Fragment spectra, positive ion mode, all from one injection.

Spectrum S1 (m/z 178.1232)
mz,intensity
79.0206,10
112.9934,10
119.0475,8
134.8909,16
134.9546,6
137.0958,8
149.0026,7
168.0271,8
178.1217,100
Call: Best ion formula, uncertain: C11H16NO+. This scan alone may not settle the call. Observed at 139 s.

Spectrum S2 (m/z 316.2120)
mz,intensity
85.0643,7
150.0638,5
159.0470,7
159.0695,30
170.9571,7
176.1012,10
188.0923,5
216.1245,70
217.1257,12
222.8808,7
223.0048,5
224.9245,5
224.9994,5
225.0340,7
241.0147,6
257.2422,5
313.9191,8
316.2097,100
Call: Composition C16H30NO5+; not identified further. This scan alone may not settle the call. Observed at 115 s.

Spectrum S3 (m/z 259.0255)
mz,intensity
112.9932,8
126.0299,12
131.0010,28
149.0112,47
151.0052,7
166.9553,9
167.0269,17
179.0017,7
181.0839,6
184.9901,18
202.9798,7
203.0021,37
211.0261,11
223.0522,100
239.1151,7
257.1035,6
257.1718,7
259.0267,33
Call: Probably not a sample metabolite as such: iron adduct ion, FeC9H15O5+. Estimated probability 0.80. Observed at 132 s.

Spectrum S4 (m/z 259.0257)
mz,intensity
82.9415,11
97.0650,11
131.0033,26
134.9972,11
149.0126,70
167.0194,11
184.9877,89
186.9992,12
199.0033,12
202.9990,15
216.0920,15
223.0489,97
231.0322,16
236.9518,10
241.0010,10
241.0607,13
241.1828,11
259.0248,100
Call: Probably not a sample metabolite as such: iron adduct ion, FeC9H15O5+. This scan alone may not settle the call. Estimated probability 0.78. Observed at 135 s.

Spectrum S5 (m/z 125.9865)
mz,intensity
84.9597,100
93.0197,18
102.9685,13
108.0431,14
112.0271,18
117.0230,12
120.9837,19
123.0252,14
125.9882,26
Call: Probably not a sample metabolite as such: calcium adduct ion, CaC3H4NO2+. Estimated probability 0.65. Observed at 91 s.

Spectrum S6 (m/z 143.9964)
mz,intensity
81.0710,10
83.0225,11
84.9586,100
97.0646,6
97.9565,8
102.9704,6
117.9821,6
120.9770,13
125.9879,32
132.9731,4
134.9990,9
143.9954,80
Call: Reads as inorganic or metal-containing ion. Estimated probability 0.80. Observed at 87 s.

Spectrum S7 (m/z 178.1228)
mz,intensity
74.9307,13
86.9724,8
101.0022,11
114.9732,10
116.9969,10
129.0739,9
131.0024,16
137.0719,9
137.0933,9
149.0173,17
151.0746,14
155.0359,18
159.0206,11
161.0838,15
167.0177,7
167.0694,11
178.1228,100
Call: Composition C11H16NO+; not identified further. This scan alone may not settle the call. Observed at 152 s.

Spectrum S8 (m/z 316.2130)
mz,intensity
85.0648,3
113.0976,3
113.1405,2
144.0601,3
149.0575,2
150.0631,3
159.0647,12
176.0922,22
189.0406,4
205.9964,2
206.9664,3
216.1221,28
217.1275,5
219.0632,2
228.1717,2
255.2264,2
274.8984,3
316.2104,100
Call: C16H30NO5+; most likely C16H29NO5 as [M+H]+. No structure assigned. Estimated probability 0.74. Observed at 116 s.
Chance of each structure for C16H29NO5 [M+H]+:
  COC(=O)CCC(=O)OCCN1C(C)(C)CC(O)CC1(C)C 0.38
  C=C(CC(=O)OC)OOCCN1C(C)(C)CC(O)CC1(C)C 0.08
  other 0.54
Peak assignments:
  316.2104: C16H30NO5+ (precursor)
  216.1221: C10H18NO4+
  176.0922: C7H14NO4+
  159.0647: C7H11O4+
  85.0648: C5H9O+

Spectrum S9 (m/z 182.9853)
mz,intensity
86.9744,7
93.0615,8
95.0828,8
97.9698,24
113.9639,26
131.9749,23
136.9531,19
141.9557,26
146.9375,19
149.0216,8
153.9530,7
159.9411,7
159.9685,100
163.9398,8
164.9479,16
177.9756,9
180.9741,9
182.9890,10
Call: Reads as inorganic or metal-containing ion. Estimated probability 0.80. Observed at 85 s.

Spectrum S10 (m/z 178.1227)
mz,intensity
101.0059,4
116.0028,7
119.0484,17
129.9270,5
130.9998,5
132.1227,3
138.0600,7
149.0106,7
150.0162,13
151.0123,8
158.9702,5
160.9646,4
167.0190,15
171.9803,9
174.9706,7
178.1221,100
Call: Best ion formula, uncertain: C11H16NO+. Observed at 93 s.

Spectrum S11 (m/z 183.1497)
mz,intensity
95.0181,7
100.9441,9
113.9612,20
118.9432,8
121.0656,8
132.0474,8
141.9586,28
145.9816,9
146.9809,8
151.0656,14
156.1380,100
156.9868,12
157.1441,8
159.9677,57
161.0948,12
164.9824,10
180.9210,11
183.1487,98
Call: Composition C10H19N2O+; not identified further. This scan alone may not settle the call. Observed at 155 s.

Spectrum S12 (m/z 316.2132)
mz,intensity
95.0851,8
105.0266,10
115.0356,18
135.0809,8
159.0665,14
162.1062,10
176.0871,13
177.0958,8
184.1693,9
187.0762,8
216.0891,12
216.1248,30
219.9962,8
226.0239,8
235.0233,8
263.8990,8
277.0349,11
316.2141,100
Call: Mass differences fit C5H8O4 to 184.1693. Formula: undetermined. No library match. Observed at 119 s.

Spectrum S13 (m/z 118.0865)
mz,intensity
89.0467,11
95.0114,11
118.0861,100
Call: Composition C5H12NO2+; not identified further. This scan alone may not settle the call. Estimated probability 0.91. Observed at 109 s.

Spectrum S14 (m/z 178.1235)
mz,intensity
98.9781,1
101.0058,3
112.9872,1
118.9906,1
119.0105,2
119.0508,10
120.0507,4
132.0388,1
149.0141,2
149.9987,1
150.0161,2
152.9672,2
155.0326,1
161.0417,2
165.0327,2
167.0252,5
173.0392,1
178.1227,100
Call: Composition C11H16NO+; not identified further. This scan alone may not settle the call. Observed at 100 s.

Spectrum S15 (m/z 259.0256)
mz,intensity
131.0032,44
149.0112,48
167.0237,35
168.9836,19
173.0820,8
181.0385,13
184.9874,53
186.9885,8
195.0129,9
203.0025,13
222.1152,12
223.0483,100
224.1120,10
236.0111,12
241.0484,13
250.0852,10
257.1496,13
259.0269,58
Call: Probably not a sample metabolite as such: iron adduct ion, FeC9H15O5+. This scan alone may not settle the call. Estimated probability 0.77. Observed at 141 s.

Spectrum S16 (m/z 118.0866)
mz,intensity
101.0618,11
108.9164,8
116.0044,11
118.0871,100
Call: Best ion formula, uncertain: C5H12NO2+. Observed at 91 s.

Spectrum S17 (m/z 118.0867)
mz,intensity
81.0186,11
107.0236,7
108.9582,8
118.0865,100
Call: Best ion formula, uncertain: C5H12NO2+. This scan alone may not settle the call. Observed at 134 s.

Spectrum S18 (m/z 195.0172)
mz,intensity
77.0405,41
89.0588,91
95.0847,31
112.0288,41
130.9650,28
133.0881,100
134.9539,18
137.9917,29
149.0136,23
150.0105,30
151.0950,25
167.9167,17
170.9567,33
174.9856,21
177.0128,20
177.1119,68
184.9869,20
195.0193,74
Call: Formula: undetermined. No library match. Observed at 89 s.

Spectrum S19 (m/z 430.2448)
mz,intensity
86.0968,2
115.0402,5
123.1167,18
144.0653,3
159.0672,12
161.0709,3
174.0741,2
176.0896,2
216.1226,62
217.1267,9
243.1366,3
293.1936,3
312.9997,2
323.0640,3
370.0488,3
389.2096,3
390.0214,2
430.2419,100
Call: [M+H]+ of C21H35NO8, probably COC(=O)CCC(=O)OCCN1C(C)(C)CC(OC(=O)CCC(=O)OC)CC1(C)C. Estimated probability 0.74. Observed at 137 s.
Chance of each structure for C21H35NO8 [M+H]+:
  COC(=O)CCC(=O)OCCN1C(C)(C)CC(OC(=O)CCC(=O)OC)CC1(C)C 0.74
  other 0.26
Peak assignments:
  430.2419: C21H36NO8+ (precursor)
  293.1936: C14H29O6+
  216.1226: C10H18NO4+
  159.0672: C10H9NO+•
  144.0653: C6H10NO3+
  123.1167: C9H15+

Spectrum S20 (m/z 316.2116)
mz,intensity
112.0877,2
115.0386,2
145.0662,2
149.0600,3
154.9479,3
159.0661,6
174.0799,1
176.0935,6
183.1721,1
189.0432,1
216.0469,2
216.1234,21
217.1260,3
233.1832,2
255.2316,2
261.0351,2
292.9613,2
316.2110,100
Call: Best ion formula, uncertain: C16H30NO5+. Estimated probability 0.57. Observed at 117 s.
Chance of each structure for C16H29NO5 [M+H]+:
  COC(=O)CCC(=O)OCCN1C(C)(C)CC(O)CC1(C)C 0.20
  C=C(CC(=O)OC)OOCCN1C(C)(C)CC(O)CC1(C)C 0.19
  other 0.61
Peak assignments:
  316.2110: C16H30NO5+ (precursor)
  216.1234: C10H18NO4+
  159.0661: C10H9NO+•
  149.0600: C9H9O2+
  115.0386: C5H7O3+

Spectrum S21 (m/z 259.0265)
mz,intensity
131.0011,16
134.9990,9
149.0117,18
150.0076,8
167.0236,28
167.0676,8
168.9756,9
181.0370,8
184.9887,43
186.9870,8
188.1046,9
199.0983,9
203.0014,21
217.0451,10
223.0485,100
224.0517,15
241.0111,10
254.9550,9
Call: Best ion formula, uncertain: C13H8ClN2O2+. Estimated probability 0.61. Observed at 108 s.
Peak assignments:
  223.0485: C13H7N2O2+ (HCl lost)
  134.9990: C8H4Cl+

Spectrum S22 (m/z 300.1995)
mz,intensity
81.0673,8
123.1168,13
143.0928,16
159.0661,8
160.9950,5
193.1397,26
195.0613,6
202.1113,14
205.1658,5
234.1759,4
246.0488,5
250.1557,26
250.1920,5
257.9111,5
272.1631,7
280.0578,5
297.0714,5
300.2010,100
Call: Formula: undetermined. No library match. Observed at 123 s.

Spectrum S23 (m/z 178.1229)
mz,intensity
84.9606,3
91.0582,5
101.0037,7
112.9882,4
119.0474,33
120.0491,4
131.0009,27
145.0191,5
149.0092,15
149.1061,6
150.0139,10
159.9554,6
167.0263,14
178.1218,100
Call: Composition C11H16NO+; not identified further. This scan alone may not settle the call. Observed at 96 s.

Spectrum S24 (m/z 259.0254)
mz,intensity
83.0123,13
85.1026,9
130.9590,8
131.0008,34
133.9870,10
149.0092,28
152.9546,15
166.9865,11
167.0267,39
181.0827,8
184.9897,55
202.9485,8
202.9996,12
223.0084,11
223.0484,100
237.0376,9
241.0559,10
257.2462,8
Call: Mass differences fit HCl to 223.0484. Formula: undetermined. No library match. Observed at 97 s.

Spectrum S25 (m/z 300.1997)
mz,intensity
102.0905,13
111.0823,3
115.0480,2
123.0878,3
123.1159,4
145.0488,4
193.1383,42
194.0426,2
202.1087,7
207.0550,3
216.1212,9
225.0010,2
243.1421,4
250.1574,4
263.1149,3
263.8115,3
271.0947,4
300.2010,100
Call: Best ion formula, uncertain: C12H30NO7+. This spectrum alone may not be enough to confirm it. Observed at 126 s.

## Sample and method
Instrument: maXis
Run type: blank
Data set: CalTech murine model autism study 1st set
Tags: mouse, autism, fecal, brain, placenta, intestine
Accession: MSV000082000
